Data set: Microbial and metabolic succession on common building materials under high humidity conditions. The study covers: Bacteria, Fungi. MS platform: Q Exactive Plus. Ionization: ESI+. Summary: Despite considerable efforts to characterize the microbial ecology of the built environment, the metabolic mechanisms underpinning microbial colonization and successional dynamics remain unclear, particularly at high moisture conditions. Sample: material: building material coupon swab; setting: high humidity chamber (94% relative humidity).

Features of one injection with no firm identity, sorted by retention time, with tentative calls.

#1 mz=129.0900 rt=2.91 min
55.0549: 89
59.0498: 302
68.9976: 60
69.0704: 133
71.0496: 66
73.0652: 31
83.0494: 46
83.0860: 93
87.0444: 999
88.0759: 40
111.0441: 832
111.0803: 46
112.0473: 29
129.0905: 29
C7H13O2+; most likely C7H12O2 as [M+H]+. No structure assigned.
Ranked candidates for C7H12O2 [M+H]+: 2,3-heptanedione, CCCCC(=O)C(C)=O 13% | 5-Methylhexane-2,3-dione, CC(=O)C(=O)CC(C)C 4% | 4,6-dimethyl-2-methylidene-1,3-dioxane, C=C1OC(C)CC(C)O1 3% | not listed 80%
Assigned peaks: 129.0905: C7H13O2+ precursor | 111.0803: C7H11O+ | 87.0444: C4H7O2+ | 83.0860: C6H11+ | 83.0494: C5H7O+ | 71.0496: C4H7O+ | 69.0704: C5H9+ | 59.0498: C3H7O+ | 55.0549: C4H7+

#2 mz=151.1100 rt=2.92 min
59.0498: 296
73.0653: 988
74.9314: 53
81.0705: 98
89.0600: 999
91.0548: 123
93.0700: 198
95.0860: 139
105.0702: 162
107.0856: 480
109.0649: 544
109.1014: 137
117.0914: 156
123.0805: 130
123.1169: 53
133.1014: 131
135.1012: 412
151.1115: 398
Composition C10H15O+; not identified further.
Assigned peaks: 151.1115: C10H15O+ precursor | 133.1014: C10H13+ | 123.1169: C9H15+ | 123.0805: C8H11O+ | 109.1014: C8H13+ | 109.0649: C7H9O+ | 107.0856: C8H11+ | 105.0702: C8H9+ | 95.0860: C7H11+ | 93.0700: C7H9+ | 91.0548: C7H7+ | 81.0705: C6H9+ | 73.0653: C4H9O+ | 59.0498: C3H7O+

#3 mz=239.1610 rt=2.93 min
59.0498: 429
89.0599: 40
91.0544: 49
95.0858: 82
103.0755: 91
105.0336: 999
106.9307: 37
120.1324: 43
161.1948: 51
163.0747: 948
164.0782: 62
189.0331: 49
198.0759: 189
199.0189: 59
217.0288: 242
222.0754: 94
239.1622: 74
Ion formula probably C12H24NaO3+. Another ion of the same compound would help confirm this.
